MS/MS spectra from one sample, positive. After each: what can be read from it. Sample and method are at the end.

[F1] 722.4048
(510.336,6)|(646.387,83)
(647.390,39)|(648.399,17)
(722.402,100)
Ranked ion formulas (unconfirmed): C43H57NNaO7+ (97% of fragment height). Observed at 643 s.

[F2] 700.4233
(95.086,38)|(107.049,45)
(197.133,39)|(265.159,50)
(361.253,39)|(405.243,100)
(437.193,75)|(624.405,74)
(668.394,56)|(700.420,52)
Precursor loses CH4O to 668.394. By mass alone: 107.049 C7H7O+, 95.086 C7H11+. Observed at 643 s.

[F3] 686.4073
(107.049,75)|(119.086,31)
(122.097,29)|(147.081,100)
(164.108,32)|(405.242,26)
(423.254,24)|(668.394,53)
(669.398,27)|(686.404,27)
Precursor loses H2O to 668.394. Ranked ion formulas (unconfirmed): C42H56NO7+ (91% of fragment height). If right, neutral C42H55NO7, [M+H]+. Under C42H56NO7+: fragment formulas: 668.394 C42H54NO6+, 423.254 C27H35O4+, 405.242 C27H33O3+, 164.108 C10H14NO+, 147.081 C10H11O+, 122.097 C8H12N+, 119.086 C9H11+, 107.049 C7H7O+. Observed at 643 s.

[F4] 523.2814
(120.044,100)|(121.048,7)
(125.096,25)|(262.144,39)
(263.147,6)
Ion formula probably C30H39N2O6+. Class: Benzene and substituted derivatives. Confidence 0.80. Observed at 644 s.
Peak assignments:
- 120.044: C7H6NO+
- 125.096: C8H13O+
- 262.144: C15H20NO3+

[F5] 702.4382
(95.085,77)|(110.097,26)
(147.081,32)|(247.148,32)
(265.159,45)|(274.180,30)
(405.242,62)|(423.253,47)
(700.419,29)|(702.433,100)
By mass alone: 110.097 C7H12N+, 95.085 C7H11+. Observed at 646 s.

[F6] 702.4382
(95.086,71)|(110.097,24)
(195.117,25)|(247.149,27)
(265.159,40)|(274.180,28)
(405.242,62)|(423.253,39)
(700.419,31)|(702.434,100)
By mass alone: 110.097 C7H12N+, 95.086 C7H11+. Ranked ion formulas (unconfirmed): C36H65NO10P+ (95% of fragment height). Observed at 647 s.

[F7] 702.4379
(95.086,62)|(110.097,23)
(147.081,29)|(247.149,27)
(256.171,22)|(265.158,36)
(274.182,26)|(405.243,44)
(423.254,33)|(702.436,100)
Ranked ion formulas (unconfirmed): C43H60NO7+ (90% of fragment height). If right, neutral C43H59NO7, [M+H]+. Under C43H60NO7+: peaks explained: 423.254 C27H35O4+, 405.243 C27H33O3+, 265.158 C19H21O+, 256.171 C17H22NO+, 247.149 C19H19+, 147.081 C10H11O+, 110.097 C7H12N+, 95.086 C7H11+. Observed at 649 s.

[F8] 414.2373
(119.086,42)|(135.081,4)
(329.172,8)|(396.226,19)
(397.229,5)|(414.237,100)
C21H33N3NaO4+; most likely C21H33N3O4 as [M+Na]+. No structure assigned. Another ion of the same compound would help confirm this. Confidence 0.86. Observed at 650 s.
Peak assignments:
- 119.086: C9H11+
- 135.081: C9H11O+
- 396.226: C21H31N3NaO3+
- 414.237: C21H33N3NaO4+ (precursor)

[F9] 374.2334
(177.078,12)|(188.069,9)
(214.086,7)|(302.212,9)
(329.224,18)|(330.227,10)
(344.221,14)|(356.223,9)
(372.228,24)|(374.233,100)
The ion is C22H32NO4+. A better scan would help confirm this. Confidence 0.95. Observed at 653 s.
Peak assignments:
- 177.078: C10H11NO2+•
- 214.086: C13H12NO2+
- 302.212: C19H28NO2+
- 344.221: C21H30NO3+
- 356.223: C22H30NO3+

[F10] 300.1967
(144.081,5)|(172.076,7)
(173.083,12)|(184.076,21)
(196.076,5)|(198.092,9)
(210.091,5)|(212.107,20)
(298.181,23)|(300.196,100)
Ranked ion formulas (unconfirmed): C19H26NO2+ (45% of fragment height). If right, neutral C19H25NO2, [M+H]+. Under C19H26NO2+: fragments: 212.107 C14H14NO+, 198.092 C13H12NO+, 184.076 C12H10NO+, 172.076 C11H10NO+, 144.081 C10H10N+. Observed at 653 s.

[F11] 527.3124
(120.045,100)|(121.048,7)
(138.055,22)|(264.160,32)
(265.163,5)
Ion formula probably C30H43N2O6+. Confidence 0.81. Observed at 654 s.
Candidates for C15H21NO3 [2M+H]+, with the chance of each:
- 26% N-octanoylanthranilic acid, CCCCCCCC(=O)Nc1ccccc1C(=O)O
- 5% octanoyl 2-aminobenzoate, CCCCCCCC(=O)OC(=O)c1ccccc1N
- 69% none of these
Peak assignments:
- 120.045: C7H6NO+
- 138.055: C7H8NO2+
- 264.160: C15H22NO3+

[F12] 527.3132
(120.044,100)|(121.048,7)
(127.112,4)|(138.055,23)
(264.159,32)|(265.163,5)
Ion formula probably C30H43N2O6+. Confidence 0.81. Observed at 655 s.
Candidates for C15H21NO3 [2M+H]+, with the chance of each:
- 26% N-octanoylanthranilic acid, CCCCCCCC(=O)Nc1ccccc1C(=O)O
- 5% octanoyl 2-aminobenzoate, CCCCCCCC(=O)OC(=O)c1ccccc1N
- 69% none of these
Peak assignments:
- 120.044: C7H6NO+
- 127.112: C8H15O+
- 138.055: C7H8NO2+
- 264.159: C15H22NO3+

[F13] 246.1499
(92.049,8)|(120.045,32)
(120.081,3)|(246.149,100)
C15H20NO2+; most likely C15H19NO2 as [M+H]+. No structure assigned. Confidence 0.85. Observed at 656 s.
Peak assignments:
- 92.049: C6H6N+
- 120.045: C7H6NO+
- 120.081: C8H10N+
- 246.149: C15H20NO2+ (precursor)

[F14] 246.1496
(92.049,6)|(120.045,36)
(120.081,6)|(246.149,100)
C15H20NO2+; most likely C15H19NO2 as [M+H]+. No structure assigned. Confidence 0.85. Observed at 657 s.
Peak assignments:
- 92.049: C6H6N+
- 120.045: C7H6NO+
- 120.081: C8H10N+
- 246.149: C15H20NO2+ (precursor)

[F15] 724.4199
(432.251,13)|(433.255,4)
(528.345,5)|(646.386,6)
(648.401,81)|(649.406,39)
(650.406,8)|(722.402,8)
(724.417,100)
Ranked ion formulas (unconfirmed): C43H59NNaO7+ (100% of fragment height). Observed at 657 s.

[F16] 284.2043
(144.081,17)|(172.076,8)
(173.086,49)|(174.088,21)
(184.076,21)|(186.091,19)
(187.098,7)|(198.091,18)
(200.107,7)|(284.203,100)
Not annotated. Observed at 659 s.

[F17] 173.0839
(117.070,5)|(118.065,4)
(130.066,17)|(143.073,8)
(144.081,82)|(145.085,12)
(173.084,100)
By mass alone: 144.081 C10H10N+, 130.066 C9H8N+, 118.065 C8H8N+, 117.070 C9H9+. Often a marker: 130.066 (indole methylene); isomers are possible. Observed at 660 s.

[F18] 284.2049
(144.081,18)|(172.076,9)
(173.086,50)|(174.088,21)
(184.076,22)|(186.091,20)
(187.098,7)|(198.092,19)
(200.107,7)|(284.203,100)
No annotation. Observed at 661 s.

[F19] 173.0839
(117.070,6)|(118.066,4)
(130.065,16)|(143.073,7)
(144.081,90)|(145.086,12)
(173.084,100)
By mass alone: 144.081 C10H10N+, 130.065 C9H8N+, 117.070 C9H9+. Often a marker: 130.065 (indole methylene); isomers are possible. Observed at 661 s.

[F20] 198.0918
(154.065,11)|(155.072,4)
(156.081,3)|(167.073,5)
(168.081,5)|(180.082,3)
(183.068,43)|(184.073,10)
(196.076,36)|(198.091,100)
C13H12NO+; most likely C13H11NO as [M+H]+. No structure assigned. Confidence 0.87. Observed at 663 s.
Peak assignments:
- 154.065: C11H8N+
- 156.081: C11H10N+
- 167.073: C12H9N+•
- 168.081: C12H10N+
- 180.082: C13H10N+
- 183.068: C12H9NO+•
- 198.091: C13H12NO+ (precursor)

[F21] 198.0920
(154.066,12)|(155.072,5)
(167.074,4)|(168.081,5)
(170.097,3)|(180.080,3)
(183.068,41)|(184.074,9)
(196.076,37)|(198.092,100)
C13H12NO+; most likely C13H11NO as [M+H]+. No structure assigned. Confidence 0.87. Observed at 664 s.
Peak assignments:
- 154.066: C11H8N+
- 155.072: C11H9N+•
- 168.081: C12H10N+
- 170.097: C12H12N+
- 180.080: C13H10N+
- 183.068: C12H9NO+•
- 198.092: C13H12NO+ (precursor)

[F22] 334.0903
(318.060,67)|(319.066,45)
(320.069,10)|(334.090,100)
C20H16NO2S+; most likely C20H15NO2S as [M+H]+. No structure assigned. Observed at 665 s.

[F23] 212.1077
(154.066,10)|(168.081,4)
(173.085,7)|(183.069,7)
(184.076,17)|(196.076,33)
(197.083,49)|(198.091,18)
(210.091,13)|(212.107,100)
Precursor loses C2H4 to 184.076. By mass alone: 154.066 C11H8N+. Observed at 666 s.

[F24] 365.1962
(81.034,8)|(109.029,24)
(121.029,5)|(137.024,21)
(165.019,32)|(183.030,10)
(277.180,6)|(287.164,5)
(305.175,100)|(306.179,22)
C20H29O6+; most likely C20H28O6 as [M+H]+. No structure assigned. Confidence 0.90. Observed at 671 s.
Peak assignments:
- 81.034: C5H5O+
- 109.029: C6H5O2+
- 121.029: C7H5O2+
- 137.024: C7H5O3+
- 165.019: C8H5O4+
- 277.180: C17H25O3+
- 287.164: C18H23O3+
- 305.175: C18H25O4+

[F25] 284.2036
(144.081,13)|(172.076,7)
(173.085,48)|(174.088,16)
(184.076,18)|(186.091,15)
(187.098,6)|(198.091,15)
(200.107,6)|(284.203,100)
No confident match or formula. Observed at 673 s.

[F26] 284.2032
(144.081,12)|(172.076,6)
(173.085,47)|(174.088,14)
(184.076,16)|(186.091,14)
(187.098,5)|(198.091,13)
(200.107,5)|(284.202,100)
No confident match or formula. Observed at 675 s.

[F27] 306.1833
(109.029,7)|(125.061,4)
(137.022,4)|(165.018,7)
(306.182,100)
The ion is C19H25NNaO+. Another ion of the same compound would help confirm this. Observed at 676 s.

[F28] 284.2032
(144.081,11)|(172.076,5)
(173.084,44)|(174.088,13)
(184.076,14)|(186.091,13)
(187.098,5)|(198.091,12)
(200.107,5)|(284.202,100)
No confident match or formula. Observed at 676 s.

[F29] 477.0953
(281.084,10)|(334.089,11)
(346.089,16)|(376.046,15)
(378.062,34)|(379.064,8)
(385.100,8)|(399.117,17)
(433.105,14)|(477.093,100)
Ion formula probably C25H21N2O4S2+. Confidence 0.58. Observed at 677 s.
Peak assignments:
- 334.089: C20H16NO2S+
- 346.089: C21H16NO2S+
- 376.046: C21H14NO2S2+
- 378.062: C21H16NO2S2+
- 385.100: C23H17N2O2S+
- 399.117: C24H19N2O2S+
- 433.105: C24H21N2O2S2+
- 477.093: C25H21N2O4S2+ (precursor)

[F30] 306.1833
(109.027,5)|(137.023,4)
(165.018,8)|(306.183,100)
Tentatively 3-methyl-2-[(E)-non-2-enyl]-1H-quinolin-4-one, CCCCCCC=CCc1[nH]c2ccccc2c(=O)c1C (C19H25NO, [M+Na]+). Class: Quinolines and derivatives. Another ion of the same compound would help confirm this. Confidence 0.56. Observed at 677 s.

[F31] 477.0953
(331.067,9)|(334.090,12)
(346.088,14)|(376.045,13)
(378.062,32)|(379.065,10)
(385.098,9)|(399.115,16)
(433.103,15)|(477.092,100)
Ion formula probably C25H21N2O4S2+. Confidence 0.58. Observed at 678 s.
Peak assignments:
- 331.067: C20H13NO2S+•
- 334.090: C20H16NO2S+
- 376.045: C21H14NO2S2+
- 378.062: C21H16NO2S2+
- 399.115: C24H19N2O2S+
- 477.092: C25H21N2O4S2+ (precursor)

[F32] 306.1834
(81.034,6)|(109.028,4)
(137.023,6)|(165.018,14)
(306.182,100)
Tentatively 3-methyl-2-[(E)-non-2-enyl]-1H-quinolin-4-one, CCCCCCC=CCc1[nH]c2ccccc2c(=O)c1C (C19H25NO, [M+Na]+). Class: Quinolines and derivatives. Another ion of the same compound would help confirm this. Confidence 0.56. Observed at 678 s.
Peak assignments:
- 81.034: C5H5O+
- 306.182: C19H25NNaO+ (precursor)

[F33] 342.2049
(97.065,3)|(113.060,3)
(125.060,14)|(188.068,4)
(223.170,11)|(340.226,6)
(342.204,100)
C19H29NNaO3+; most likely C19H29NO3 as [M+Na]+. No structure assigned. Confidence 0.76. Observed at 682 s.
Candidates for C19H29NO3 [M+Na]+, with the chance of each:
- 30% Phe-C10:0, CCCCCCCCCC(=O)NC(Cc1ccccc1)C(=O)O
- 70% none of these
Peak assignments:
- 97.065: C6H9O+
- 113.060: C6H9O2+
- 125.060: C7H9O2+
- 188.068: C9H11NNaO2+
- 223.170: C14H23O2+
- 342.204: C19H29NNaO3+ (precursor)

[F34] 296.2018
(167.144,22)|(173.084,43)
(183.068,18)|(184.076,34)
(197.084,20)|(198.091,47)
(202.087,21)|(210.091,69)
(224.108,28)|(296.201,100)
No confident match or formula. Observed at 683 s.

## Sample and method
Species: Burkholderia
Instrument: impact
Preparation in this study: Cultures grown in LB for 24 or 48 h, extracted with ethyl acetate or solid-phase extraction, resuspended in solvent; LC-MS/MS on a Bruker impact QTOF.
Sample: medium: LB; time: 48 h; extract: ethyl acetate; strain: Burkholderia multivorans CF-1
Project: Burkholderia trimethoprim LB
Tags: Burkholderia, Trimethoprim
